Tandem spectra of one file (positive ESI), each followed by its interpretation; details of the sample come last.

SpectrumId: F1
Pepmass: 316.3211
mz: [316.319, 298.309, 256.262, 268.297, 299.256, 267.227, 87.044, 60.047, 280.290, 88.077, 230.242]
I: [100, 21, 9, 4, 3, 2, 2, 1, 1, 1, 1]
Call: Best ion formula, uncertain: C19H42NO2+. This scan alone may not settle the call. RT = 117 s.
Annotated peaks: m/z 87.044 C4H7O2+; m/z 88.077 C4H10NO+; m/z 256.262 C16H34NO+ (C3H8O lost); m/z 298.309 C19H40NO+ (H2O lost); m/z 316.319 C19H42NO2+ precursor

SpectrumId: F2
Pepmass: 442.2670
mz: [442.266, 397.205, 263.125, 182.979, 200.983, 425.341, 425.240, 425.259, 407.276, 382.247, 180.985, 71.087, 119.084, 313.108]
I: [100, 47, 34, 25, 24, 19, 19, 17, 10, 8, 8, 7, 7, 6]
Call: Neutral losses: NH3 to 425.240, C2H4O2 to 382.247. Low-mass fragments fit 71.087 C5H11+. RT = 64 s

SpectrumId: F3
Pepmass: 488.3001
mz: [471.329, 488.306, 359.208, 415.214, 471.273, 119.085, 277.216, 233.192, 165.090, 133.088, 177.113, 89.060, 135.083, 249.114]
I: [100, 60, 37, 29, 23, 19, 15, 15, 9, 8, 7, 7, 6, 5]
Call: Neutral losses: NH3 to 471.273. Low-mass fragments fit 119.085 C9H11+, 89.060 C4H9O2+. RT = 77 s

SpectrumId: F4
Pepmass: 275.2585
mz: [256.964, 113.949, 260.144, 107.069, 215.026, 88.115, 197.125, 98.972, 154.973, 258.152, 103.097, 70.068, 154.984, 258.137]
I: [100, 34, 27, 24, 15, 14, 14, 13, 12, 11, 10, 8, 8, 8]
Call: Best ion formula, uncertain: C16H35O3+. This scan alone may not settle the call. RT = 117 s

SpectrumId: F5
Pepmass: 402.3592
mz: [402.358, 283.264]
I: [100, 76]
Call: Best ion formula, uncertain: C23H48NO4+. RT = 102 s.
Annotated peaks: m/z 283.264 C18H35O2+; m/z 402.358 C23H48NO4+ precursor

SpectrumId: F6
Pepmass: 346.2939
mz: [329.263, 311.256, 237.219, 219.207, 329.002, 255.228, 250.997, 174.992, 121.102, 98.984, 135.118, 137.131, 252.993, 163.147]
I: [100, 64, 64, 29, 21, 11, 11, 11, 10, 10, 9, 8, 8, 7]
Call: Best ion formula, uncertain: C19H40NO4+. Another ion of the same compound would help confirm this. RT = 122 s

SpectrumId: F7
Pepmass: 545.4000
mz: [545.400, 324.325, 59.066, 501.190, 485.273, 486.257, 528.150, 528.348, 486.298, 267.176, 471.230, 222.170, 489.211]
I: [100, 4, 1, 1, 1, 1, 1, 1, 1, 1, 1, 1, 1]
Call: Ion formula C28H58NaO8+; adduct and structure open. Another ion of the same compound would help confirm this. RT = 121 s

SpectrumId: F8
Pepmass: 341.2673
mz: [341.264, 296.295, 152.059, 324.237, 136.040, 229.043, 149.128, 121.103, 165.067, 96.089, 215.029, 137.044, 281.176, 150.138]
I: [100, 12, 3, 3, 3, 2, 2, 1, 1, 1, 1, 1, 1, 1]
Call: Best ion formula, uncertain: C18H38NaO4+. Another ion of the same compound would help confirm this. RT = 115 s

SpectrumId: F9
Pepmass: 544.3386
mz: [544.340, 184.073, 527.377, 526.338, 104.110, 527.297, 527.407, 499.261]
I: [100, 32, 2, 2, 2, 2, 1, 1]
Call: Ion C28H51NO7P+, likely [M+H]+ of C28H50NO7P; structure open. Likely class: Glycerophospholipids. This scan alone may not settle the call. RT = 77 s.
Annotated peaks: m/z 184.073 C5H15NO4P+; m/z 544.340 C28H51NO7P+ precursor

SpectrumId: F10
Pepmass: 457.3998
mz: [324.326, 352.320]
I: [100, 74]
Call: Best ion formula, uncertain: C26H53N2O4+. RT = 123 s.
Annotated peaks: m/z 324.326 C21H42NO+; m/z 352.320 C22H42NO2+

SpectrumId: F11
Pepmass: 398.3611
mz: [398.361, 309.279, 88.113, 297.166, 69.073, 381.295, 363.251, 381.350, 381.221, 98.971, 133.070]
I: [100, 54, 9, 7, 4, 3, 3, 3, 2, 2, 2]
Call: Low-mass fragments fit 88.113 C5H14N+. Ranked ion formulas (unconfirmed): C24H48NO3+ 0.24. RT = 105 s

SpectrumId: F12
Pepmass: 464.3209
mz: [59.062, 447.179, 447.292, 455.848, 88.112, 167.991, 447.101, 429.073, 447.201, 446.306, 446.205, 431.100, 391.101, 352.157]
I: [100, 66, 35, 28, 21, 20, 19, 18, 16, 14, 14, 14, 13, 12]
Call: Neutral losses: NH3 to 447.292. Low-mass fragments fit 88.112 C5H14N+. RT = 82 s

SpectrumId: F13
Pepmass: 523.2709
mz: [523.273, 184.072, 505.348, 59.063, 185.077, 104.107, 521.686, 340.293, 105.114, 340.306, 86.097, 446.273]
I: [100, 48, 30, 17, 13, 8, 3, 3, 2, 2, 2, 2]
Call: Low-mass fragments fit 105.114 C3H13N4+, 104.107 C5H14NO+. Possible markers: 104.107 (choline). RT = 111 s

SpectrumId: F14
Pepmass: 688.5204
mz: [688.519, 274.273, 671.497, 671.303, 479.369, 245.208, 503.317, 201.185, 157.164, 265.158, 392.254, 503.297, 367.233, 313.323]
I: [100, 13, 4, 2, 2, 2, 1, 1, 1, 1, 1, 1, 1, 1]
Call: Best ion formula, uncertain: C34H74NO12+. This spectrum alone may not be enough to confirm it. RT = 65 s.
Annotated peaks: m/z 201.185 C12H25O2+; m/z 265.158 C19H21O+; m/z 274.273 C16H36NO2+; m/z 367.233 C17H35O8+; m/z 671.497 C34H71O12+ (NH3 lost); m/z 688.519 C34H74NO12+ precursor

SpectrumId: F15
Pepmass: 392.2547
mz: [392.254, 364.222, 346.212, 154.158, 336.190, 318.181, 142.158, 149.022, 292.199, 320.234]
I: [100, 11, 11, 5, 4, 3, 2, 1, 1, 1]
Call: Ion C21H34N3O4+, likely [M+H]+ of C21H33N3O4; structure open. RT = 74 s.
Annotated peaks: m/z 142.158 C9H20N+; m/z 149.022 C8H5O3+; m/z 154.158 C10H20N+; m/z 318.181 C17H24N3O3+ (C4H10O lost); m/z 320.234 C18H30N3O2+ (C3H4O2 lost); m/z 336.190 C17H26N3O4+ (C4H8 lost); m/z 346.212 C19H28N3O3+ (C2H6O lost); m/z 364.222 C19H30N3O4+ (C2H4 lost); m/z 392.254 C21H34N3O4+ precursor
Chance of each structure for C21H33N3O4 [M+H]+: CCOC(=O)CCCCCCc1nc2cc(N(CCO)CCO)ccc2n1C 0.09; CCOC(=O)c1nn(CC(C)C)c2c1CN(C(=O)C1CCOC(C)(C)C1)CC2 0.03; other 0.88

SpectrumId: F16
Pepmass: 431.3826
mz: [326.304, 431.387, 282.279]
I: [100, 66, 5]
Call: Ranked ion formulas (unconfirmed): C24H51N2O4+ 0.49. RT = 118 s

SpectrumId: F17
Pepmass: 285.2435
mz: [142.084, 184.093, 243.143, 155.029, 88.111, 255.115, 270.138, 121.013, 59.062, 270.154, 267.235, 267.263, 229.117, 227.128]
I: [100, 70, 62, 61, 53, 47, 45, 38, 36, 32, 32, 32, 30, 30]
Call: Best ion formula, uncertain: C17H33O3+. This scan alone may not settle the call. RT = 107 s

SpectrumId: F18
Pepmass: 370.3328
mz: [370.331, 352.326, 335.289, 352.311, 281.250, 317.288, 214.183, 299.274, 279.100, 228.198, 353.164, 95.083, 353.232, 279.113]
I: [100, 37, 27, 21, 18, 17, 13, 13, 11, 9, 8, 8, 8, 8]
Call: Best ion formula, uncertain: C22H44NO3+. RT = 74 s

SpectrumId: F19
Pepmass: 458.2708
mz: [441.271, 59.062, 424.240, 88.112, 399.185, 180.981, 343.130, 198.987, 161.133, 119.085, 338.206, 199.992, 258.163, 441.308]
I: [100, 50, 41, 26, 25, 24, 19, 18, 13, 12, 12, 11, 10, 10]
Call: Low-mass fragments fit 161.133 C12H17+, 119.085 C9H11+, 88.112 C5H14N+. RT = 59 s

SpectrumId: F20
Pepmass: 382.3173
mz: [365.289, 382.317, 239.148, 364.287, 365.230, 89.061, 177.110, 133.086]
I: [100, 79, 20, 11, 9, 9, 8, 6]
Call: Neutral losses: NH3 to 365.289. Low-mass fragments fit 133.086 C6H13O3+. RT = 57 s

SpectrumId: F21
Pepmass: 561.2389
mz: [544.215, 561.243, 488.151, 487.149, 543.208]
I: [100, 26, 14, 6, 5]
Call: Neutral losses: NH3 to 544.215. Ranked ion formulas (unconfirmed): C29H38FN2O6S+ 0.14. RT = 85 s

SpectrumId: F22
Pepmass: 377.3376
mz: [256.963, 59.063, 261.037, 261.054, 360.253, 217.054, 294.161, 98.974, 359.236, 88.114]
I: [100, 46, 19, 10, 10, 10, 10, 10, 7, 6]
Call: Ion formula C20H45N2O4+; adduct and structure open. Another ion of the same compound would help confirm this. RT = 113 s

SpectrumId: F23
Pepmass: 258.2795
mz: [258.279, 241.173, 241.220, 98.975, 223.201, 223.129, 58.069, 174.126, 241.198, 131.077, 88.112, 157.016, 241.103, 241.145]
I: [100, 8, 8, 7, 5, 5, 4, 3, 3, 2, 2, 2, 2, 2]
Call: Best ion formula, uncertain: C16H36NO+. This spectrum alone may not be enough to confirm it. RT = 104 s

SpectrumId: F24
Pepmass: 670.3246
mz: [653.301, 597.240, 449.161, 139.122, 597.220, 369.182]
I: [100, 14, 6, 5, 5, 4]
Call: Neutral losses: NH3 to 653.301. Ranked ion formulas (unconfirmed): C40H45N3NaO5+ 0.09. RT = 124 s

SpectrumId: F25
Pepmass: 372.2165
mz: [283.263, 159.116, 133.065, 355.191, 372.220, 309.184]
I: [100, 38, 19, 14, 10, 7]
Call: Ion formula C22H30NO4+; adduct and structure open. RT = 99 s

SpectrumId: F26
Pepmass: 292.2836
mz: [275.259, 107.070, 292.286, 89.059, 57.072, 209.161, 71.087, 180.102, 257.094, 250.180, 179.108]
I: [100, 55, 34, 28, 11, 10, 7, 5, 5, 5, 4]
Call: Low-mass fragments fit 107.070 C4H11O3+, 89.059 C4H9O2+. Possible markers: 89.059 (polyethylene glycol unit). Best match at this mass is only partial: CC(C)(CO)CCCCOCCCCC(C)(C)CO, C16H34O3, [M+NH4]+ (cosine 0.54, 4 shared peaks). RT = 117 s

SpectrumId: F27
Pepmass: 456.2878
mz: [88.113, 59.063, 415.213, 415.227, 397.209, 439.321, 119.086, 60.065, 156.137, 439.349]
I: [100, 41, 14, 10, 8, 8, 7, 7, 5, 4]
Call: Low-mass fragments fit 119.086 C9H11+, 88.113 C5H14N+. RT = 55 s

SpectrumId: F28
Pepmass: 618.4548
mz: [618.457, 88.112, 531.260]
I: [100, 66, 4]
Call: Low-mass fragments fit 88.112 C5H14N+. Ranked ion formulas (unconfirmed): C33H64NO9+ 0.08. RT = 121 s

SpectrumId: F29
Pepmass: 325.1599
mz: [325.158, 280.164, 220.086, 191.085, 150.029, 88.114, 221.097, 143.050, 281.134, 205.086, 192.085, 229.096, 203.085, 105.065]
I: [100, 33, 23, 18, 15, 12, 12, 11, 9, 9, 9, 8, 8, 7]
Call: Low-mass fragments fit 105.065 C3H9N2O2+. RT = 118 s

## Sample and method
Source: Homo sapiens
Study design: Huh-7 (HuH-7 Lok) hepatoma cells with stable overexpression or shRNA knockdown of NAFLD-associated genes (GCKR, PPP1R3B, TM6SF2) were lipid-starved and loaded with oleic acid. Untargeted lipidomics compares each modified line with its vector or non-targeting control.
Medium: delipidated serum DMEM
Material: cultured hepatoma cells
Time: 24 h
Method: positive mode QTOF lipidomics
Strain: HuH-7 Lok
Genotype: PPP1R3B knockdown (shRNA 2640)
Treatment: oleic acid 200 uM
Study: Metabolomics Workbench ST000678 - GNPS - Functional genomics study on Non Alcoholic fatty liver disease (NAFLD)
Keywords: Metabolomics Workbench, ST000678, MS analysis
